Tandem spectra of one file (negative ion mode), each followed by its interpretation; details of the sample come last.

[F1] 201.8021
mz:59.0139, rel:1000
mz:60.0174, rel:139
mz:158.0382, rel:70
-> Reads as inorganic or metal-containing ion. This scan alone may not settle the call. Estimated probability 0.78. Retention 8.0 min. Collision energy 77.

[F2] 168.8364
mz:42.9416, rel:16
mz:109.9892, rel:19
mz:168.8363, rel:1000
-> Reads as inorganic or metal-containing ion. This scan alone may not settle the call. Estimated probability 0.78. Retention 7.9 min. Collision energy 77.

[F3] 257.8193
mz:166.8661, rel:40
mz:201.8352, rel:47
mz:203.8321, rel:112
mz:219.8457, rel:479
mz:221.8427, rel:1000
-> Reads as inorganic or metal-containing ion. Estimated probability 0.80. Retention 8.0 min. Collision energy 77.

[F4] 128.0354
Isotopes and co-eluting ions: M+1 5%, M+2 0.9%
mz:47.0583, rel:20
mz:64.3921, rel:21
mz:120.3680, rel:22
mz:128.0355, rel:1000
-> Composition C5H6NO3-; not identified further. This scan alone may not settle the call. Retention 8.0 min. Collision energy 77.

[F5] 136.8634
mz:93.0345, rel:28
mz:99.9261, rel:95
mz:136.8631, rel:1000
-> Reads as inorganic or metal-containing ion. This scan alone may not settle the call. Estimated probability 0.78. The spectrum may be mixed. Retention 8.0 min. Collision energy 77.

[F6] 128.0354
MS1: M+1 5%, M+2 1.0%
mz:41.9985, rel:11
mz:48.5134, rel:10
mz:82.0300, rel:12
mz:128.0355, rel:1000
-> Composition C5H6NO3-; not identified further. This scan alone may not settle the call. Estimated probability 0.92. Retention 7.9 min. Collision energy 77.
Annotated peaks: 41.9985 CNO-; 82.0300 C4H4NO-; 128.0355 precursor

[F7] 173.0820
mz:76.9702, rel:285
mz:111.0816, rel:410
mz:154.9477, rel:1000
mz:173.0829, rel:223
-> Likely formula C8H14O4 ([M-H]-, ion C8H13O4-). The spectrum may be mixed. Retention 7.9 min. Collision energy 77.

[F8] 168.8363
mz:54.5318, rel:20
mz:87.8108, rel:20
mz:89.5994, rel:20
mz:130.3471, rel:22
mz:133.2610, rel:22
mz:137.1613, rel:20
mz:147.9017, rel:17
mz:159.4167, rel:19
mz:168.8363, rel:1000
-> Reads as inorganic or metal-containing ion. This scan alone may not settle the call. Estimated probability 0.78. Retention 7.9 min. Collision energy 77.

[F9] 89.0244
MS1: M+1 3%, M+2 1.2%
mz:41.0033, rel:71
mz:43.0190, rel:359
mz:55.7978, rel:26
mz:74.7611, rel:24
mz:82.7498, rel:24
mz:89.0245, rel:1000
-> Composition C3H5O3-; not identified further. Estimated probability 1.00. Retention 8.0 min. Collision energy 77.
Annotated peaks: 41.0033 C2HO-; 43.0190 C2H3O-; 89.0245 precursor

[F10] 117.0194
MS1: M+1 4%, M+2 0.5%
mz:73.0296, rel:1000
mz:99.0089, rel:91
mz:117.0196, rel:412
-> Tentatively Succinic acid, O=C(O)CCC(=O)O (C4H6O4, [M-H]-). Estimated probability 0.50. Retention 7.9 min. Collision energy 77.
Chance of each structure for C4H6O4 [M-H]-: Succinic acid, O=C(O)CCC(=O)O (0.50); none of these (0.50)
Annotated peaks: 73.0296 C3H5O2-; 99.0089 C4H3O3-; 117.0196 precursor

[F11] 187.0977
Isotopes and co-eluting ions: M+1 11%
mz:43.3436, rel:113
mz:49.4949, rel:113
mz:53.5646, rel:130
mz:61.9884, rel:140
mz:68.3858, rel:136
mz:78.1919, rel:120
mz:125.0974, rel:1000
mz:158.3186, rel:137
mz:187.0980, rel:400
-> Composition C9H15O4-; not identified further. Likely class: Fatty Acyls. Estimated probability 1.00. Retention 7.9 min. Collision energy 77.
Annotated peaks: 125.0974 C8H13O-; 187.0980 precursor

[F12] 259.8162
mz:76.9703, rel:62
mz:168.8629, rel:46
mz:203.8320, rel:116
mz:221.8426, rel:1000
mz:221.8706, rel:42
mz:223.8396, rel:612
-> Reads as inorganic or metal-containing ion. Estimated probability 0.80. Retention 8.0 min. Collision energy 77.

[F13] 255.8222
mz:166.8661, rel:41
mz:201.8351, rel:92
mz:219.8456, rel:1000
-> Reads as inorganic or metal-containing ion. Estimated probability 0.80. Retention 8.0 min. Collision energy 77.

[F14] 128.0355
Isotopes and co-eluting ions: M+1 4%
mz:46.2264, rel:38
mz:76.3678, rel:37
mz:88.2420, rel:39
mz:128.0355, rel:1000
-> Composition C5H6NO3-; not identified further. This scan alone may not settle the call. Retention 8.0 min. Collision energy 77.

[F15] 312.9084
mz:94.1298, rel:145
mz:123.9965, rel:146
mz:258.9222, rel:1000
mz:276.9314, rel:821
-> Reads as inorganic or metal-containing ion. This scan alone may not settle the call. Estimated probability 0.78. Retention 8.0 min. Collision energy 77.

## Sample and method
Source: Escherichia coli
Instrument: Thermo Orbitrap Exploris 240
Preparation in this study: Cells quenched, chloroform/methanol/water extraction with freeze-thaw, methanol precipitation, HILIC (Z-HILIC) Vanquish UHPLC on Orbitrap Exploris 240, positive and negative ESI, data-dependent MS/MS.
Material: bacterial cell pellet
Treatment: untreated growth control
Strain: clinical isolate
Time: 2 h
Sample: timepoint: 2h
Dataset: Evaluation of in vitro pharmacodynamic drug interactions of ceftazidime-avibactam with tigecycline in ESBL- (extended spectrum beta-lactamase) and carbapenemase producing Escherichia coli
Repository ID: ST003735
